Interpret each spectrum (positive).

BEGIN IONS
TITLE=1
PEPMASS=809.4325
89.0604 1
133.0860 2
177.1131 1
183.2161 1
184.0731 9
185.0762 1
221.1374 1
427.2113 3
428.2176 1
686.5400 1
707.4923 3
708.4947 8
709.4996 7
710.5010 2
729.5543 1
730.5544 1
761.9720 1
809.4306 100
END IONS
Small ions: 133.0860 C6H13O3+, 89.0604 C4H9O2+. Possible markers: 133.0860 (polyethylene glycol unit). RT = 7.8 min

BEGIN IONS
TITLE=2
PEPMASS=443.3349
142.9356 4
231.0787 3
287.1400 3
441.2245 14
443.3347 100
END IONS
Tentative composition C23H48NaO6+. This ion alone may not settle the call. RT = 8.2 min

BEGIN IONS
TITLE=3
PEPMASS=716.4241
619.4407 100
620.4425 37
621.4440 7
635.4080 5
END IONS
Tentative composition C31H67NNaO13S+. This ion alone may not settle the call. RT = 7.7 min.
Peaks: 619.4407: C31H64NaO10+ (H3NO3S lost)

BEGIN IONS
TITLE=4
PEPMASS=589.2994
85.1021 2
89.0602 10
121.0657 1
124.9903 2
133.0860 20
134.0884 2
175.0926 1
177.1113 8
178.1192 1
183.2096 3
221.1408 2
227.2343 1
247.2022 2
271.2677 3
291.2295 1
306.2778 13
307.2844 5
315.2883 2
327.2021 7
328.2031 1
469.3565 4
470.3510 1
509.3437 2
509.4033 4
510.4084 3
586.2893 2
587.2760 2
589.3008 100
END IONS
Neutral losses: SO3 to 509.3437. Small ions: 133.0860 C6H13O3+, 89.0602 C4H9O2+. Possible markers: 133.0860 (polyethylene glycol unit), 89.0602 (polyethylene glycol unit). RT = 7.7 min

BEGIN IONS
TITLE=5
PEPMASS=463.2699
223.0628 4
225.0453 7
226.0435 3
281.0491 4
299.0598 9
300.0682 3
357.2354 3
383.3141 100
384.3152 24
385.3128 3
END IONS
[M+Na]+ of C21H44O7S; a weak lead is 2-[2-(2-pentadecoxyethoxy)ethoxy]ethyl hydrogen sulfate, CCCCCCCCCCCCCCCOCCOCCOCCOS(=O)(=O)O or something close to it. RT = 8.3 min.
Structure candidates for C21H44O7S [M+Na]+, most likely first: 0.69 2-[2-(2-pentadecoxyethoxy)ethoxy]ethyl hydrogen sulfate, CCCCCCCCCCCCCCCOCCOCCOCCOS(=O)(=O)O | 0.31 none of these
Peaks: 223.0628: C8H15O5S+ | 383.3141: C21H44NaO4+ (SO3 lost)

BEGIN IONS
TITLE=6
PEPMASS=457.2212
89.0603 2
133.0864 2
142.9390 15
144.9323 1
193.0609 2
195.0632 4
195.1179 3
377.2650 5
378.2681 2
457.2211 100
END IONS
Neutral losses: SO3 to 377.2650. Small ions: 133.0864 C6H13O3+, 89.0603 C4H9O2+. Possible markers: 89.0603 (polyethylene glycol unit). RT = 7.5 min

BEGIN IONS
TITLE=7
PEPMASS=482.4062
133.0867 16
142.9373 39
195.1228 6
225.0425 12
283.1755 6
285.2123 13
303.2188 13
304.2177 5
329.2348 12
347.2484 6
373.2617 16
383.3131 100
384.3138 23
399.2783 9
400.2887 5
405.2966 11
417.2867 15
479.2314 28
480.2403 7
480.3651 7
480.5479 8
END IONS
Tentative composition C25H56NO7+. This scan alone may not settle the call. RT = 8.3 min

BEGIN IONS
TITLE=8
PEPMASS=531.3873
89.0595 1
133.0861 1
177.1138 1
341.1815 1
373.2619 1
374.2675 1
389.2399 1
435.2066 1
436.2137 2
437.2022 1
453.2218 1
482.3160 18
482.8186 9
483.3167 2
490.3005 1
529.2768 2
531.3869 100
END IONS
Tentative composition C27H56NaO8+. This ion alone may not settle the call. RT = 8.1 min

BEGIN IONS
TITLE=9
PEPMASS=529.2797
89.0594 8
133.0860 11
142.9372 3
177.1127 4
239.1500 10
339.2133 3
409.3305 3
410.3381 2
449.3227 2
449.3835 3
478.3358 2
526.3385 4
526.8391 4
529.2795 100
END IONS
Neutral losses: SO3 to 449.3227. Small ions: 133.0860 C6H13O3+, 89.0594 C4H9O2+. Possible markers: 133.0860 (polyethylene glycol unit), 89.0594 (polyethylene glycol unit). RT = 8.4 min

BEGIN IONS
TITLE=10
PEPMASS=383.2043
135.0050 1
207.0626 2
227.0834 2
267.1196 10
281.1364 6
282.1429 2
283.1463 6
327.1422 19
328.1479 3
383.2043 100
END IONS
[M+Na]+ of C18H32O7; best candidate, uncertain: Tributyl citrate, CCCCOC(=O)CC(O)(CC(=O)OCCCC)C(=O)OCCCC. Likely class: Carboxylic acids and derivatives. RT = 7.5 min.
Structure candidates for C18H32O7 [M+Na]+, most likely first: 0.67 Tributyl citrate, CCCCOC(=O)CC(O)(CC(=O)OCCCC)C(=O)OCCCC | 0.14 tris(2-methylpropyl) 2-hydroxypropane-1,2,3-tricarboxylate, CC(C)COC(=O)CC(O)(CC(=O)OCC(C)C)C(=O)OCC(C)C | 0.06 dibutyl 2-(1-butylperoxyethenyl)-2-hydroxybutanedioate, C=C(OOCCCC)C(O)(CC(=O)OCCCC)C(=O)OCCCC | 0.13 none of these
Peaks: 135.0050: C5H4NaO3+ | 207.0626: C9H12NaO4+ (C9H20O3 lost) | 267.1196: C12H20NaO5+ (C6H12O2 lost) | 281.1364: C13H22NaO5+ (C5H10O2 lost) | 327.1422: C14H24NaO7+ (C4H8 lost) | 383.2043: C18H32NaO7+ (precursor)

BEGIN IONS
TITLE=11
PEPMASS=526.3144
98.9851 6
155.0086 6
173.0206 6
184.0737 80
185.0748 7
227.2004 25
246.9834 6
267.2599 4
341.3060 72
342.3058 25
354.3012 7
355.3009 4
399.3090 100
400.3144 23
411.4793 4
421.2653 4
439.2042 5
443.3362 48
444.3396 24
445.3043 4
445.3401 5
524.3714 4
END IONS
Tentative composition C24H49NO9P+. RT = 7.5 min.
Peaks: 98.9851: H4O4P+ | 173.0206: C3H10O6P+ | 184.0737: C5H15NO4P+ | 227.2004: C14H27O2+ | 341.3060: C21H41O3+ (C3H8NO6P lost) | 354.3012: C21H40NO3+ (C3H9O6P lost)

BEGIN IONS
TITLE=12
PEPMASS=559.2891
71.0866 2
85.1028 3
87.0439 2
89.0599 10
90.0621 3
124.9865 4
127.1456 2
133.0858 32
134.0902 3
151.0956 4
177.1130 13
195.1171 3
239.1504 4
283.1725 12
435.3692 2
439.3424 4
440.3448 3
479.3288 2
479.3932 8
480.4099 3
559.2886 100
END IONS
Small ions: 133.0858 C6H13O3+, 89.0599 C4H9O2+, 87.0439 C4H7O2+. Possible markers: 133.0858 (polyethylene glycol unit), 89.0599 (polyethylene glycol unit). RT = 8.0 min

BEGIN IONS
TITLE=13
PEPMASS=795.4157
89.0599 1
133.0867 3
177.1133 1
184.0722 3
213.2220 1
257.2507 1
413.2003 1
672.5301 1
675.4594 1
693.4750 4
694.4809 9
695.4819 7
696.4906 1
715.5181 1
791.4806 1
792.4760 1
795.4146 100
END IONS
Small ions: 133.0867 C6H13O3+, 89.0599 C4H9O2+. Possible markers: 133.0867 (polyethylene glycol unit). RT = 7.4 min

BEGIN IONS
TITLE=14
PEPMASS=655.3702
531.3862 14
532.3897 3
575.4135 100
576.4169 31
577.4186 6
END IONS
[M+Na]+ of C29H60O12S; a weak lead is CCCCCCCCCCCCCOCCOCCOCCOCCOCCOCCOCCOCCOS(=O)(=O)O or something close to it. RT = 7.7 min.
Structure candidates for C29H60O12S [M+Na]+, most likely first: 0.54 CCCCCCCCCCCCCOCCOCCOCCOCCOCCOCCOCCOCCOS(=O)(=O)O | 0.46 none of these
Peaks: 531.3862: C27H56NaO8+ (C2H4O4S lost) | 575.4135: C29H60NaO9+ (SO3 lost)

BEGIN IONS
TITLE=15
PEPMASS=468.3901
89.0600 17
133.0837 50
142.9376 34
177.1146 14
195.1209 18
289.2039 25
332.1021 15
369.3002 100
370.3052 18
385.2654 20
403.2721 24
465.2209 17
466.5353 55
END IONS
Tentative composition C24H54NO7+. The call may need more than this one scan. Some main peaks are unassigned, so the spectrum may be mixed. RT = 7.9 min

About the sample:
Source given for the study: food metagenome
Acquired on: maXis
Study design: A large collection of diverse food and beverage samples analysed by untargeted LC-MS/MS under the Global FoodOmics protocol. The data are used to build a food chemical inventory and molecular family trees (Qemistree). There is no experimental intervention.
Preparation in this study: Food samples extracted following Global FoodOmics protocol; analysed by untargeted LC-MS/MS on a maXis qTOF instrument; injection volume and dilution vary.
Material: cod
Study: GFOP - subsets - Qemistree
Tags: food, global foodomics
Repository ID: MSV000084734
